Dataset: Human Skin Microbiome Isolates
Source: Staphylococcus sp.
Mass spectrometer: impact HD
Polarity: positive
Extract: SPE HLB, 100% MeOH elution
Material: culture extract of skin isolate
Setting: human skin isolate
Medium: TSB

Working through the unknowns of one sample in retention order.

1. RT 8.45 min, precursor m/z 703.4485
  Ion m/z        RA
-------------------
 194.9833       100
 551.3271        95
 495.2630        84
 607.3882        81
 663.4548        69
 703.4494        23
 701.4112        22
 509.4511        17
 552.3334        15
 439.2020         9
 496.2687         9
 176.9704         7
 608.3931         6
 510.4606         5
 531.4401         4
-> Ion formula probably C42H65NaO5P+. A better scan would help confirm this. (p = 0.81).
Peak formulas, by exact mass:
495.2630 = C28H41NaO4P+
607.3882 = C36H57NaO4P+ (loss of C6H8O)
663.4548 = C42H64O4P+ (loss of HNaO)
703.4494 = C42H65NaO5P+ (precursor)

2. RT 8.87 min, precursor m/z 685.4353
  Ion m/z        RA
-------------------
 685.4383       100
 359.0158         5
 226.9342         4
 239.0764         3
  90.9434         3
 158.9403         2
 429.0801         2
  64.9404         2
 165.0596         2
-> Ion formula probably C42H63NaO4P+. Another ion of the same compound would help confirm this.

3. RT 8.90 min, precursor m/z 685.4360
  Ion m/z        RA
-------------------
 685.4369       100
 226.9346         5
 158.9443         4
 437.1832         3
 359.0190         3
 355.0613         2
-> The ion is C42H63NaO4P+. Another ion of the same compound would help confirm this.

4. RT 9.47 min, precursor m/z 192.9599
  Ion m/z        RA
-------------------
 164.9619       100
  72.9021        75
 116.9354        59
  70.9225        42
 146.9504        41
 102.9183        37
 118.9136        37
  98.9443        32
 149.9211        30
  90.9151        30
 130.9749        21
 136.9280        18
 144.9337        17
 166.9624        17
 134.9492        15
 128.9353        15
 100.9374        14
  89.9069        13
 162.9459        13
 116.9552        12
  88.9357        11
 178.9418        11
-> Reads as inorganic or metal-containing ion. (p = 0.80)

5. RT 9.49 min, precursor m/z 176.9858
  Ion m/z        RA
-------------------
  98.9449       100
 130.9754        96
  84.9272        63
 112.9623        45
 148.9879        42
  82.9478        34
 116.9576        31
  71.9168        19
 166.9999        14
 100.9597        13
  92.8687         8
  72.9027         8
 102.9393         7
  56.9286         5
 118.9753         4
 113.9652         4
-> Reads as inorganic or metal-containing ion. (p = 0.80)

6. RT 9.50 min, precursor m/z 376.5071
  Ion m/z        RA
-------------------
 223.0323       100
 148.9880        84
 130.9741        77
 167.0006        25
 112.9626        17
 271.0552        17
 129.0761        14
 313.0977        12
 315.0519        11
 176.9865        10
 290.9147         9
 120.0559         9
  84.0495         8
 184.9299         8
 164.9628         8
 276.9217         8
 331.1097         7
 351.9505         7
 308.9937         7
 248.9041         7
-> Reads as inorganic or metal-containing ion. A better scan would help confirm this. (p = 0.78)

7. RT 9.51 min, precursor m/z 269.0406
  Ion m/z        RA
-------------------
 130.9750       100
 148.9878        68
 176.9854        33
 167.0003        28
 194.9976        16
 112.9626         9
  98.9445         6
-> Reads as inorganic or metal-containing ion. (p = 0.80)

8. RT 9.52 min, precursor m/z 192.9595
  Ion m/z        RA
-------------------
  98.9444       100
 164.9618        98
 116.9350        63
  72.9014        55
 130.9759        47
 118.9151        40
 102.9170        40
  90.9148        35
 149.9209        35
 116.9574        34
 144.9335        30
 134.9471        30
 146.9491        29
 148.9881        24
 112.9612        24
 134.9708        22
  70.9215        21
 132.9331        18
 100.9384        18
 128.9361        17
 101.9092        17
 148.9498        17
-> Reads as inorganic or metal-containing ion. (p = 0.80)

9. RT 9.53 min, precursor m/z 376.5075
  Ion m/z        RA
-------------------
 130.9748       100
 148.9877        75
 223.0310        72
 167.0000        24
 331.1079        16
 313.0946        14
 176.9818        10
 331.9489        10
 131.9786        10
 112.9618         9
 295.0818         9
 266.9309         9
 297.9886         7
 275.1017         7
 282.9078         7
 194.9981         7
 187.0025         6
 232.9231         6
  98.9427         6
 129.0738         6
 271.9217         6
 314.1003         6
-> Reads as inorganic or metal-containing ion. A better scan would help confirm this. (p = 0.78)

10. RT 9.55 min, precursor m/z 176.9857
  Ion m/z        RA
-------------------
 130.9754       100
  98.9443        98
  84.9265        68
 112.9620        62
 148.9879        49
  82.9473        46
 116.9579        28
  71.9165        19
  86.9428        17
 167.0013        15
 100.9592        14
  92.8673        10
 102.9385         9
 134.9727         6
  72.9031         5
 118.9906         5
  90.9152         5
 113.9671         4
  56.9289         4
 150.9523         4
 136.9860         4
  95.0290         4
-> Reads as inorganic or metal-containing ion. (p = 0.80)

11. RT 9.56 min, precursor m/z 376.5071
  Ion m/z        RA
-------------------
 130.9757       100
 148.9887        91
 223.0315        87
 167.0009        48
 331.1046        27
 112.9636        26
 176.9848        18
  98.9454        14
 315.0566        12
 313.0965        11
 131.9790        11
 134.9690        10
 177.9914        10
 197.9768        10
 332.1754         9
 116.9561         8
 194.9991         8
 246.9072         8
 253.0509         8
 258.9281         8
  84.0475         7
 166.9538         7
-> Reads as inorganic or metal-containing ion. A better scan would help confirm this. (p = 0.78)

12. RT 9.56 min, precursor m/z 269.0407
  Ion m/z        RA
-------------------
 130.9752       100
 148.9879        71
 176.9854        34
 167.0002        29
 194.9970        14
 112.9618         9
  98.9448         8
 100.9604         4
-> Reads as inorganic or metal-containing ion. (p = 0.80)

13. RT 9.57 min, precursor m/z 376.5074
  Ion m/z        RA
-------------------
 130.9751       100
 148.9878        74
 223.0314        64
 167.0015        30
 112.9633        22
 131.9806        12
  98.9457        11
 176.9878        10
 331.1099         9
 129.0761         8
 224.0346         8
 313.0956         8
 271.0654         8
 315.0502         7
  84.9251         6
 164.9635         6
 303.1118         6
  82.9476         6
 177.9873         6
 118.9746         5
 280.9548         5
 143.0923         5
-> Reads as inorganic or metal-containing ion. A better scan would help confirm this. (p = 0.78)

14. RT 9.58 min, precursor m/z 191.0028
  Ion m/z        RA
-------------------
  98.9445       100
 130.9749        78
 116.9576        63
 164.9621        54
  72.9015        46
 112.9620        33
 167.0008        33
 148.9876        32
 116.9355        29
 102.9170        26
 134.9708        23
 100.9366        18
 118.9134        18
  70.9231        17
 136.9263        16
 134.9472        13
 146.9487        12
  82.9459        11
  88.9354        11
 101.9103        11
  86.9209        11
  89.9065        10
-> Reads as inorganic or metal-containing ion. (p = 0.80)

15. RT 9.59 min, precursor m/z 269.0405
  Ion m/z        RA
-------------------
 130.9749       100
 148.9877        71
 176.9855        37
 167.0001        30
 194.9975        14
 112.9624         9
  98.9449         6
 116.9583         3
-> Reads as inorganic or metal-containing ion. (p = 0.80)

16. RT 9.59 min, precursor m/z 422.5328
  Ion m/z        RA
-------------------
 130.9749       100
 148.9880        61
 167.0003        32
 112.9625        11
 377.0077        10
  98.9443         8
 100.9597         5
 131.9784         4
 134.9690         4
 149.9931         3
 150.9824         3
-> Reads as inorganic or metal-containing ion. (p = 0.80)

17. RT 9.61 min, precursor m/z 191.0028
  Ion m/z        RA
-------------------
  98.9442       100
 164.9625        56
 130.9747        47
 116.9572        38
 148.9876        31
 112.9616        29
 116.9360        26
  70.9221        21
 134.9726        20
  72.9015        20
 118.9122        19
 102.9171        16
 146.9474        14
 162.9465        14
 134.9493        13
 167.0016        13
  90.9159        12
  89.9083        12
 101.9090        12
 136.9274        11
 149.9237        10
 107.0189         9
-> Reads as inorganic or metal-containing ion. (p = 0.80)

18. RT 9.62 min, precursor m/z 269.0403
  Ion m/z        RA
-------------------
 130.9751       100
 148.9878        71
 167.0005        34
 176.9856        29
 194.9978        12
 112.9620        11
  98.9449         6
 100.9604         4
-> Reads as inorganic or metal-containing ion. (p = 0.80)

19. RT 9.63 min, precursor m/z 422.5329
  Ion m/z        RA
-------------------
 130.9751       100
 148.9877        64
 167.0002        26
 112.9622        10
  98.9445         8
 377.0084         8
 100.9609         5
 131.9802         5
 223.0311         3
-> Reads as inorganic or metal-containing ion. (p = 0.80)

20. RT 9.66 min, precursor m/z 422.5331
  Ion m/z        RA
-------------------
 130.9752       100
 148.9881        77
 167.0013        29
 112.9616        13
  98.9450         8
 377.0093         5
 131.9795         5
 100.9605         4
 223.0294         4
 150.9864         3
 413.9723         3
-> Reads as inorganic or metal-containing ion. (p = 0.80)

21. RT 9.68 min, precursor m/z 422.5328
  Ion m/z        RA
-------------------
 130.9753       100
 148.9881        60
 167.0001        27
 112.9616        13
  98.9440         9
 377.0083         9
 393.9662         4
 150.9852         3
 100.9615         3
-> Reads as inorganic or metal-containing ion. (p = 0.80)

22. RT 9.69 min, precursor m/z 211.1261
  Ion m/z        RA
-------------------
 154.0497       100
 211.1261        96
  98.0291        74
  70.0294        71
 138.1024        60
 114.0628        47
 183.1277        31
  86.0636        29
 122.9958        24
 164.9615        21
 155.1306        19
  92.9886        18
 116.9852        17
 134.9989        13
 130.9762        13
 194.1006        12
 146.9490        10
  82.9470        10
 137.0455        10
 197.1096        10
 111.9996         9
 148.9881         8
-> Not annotated.
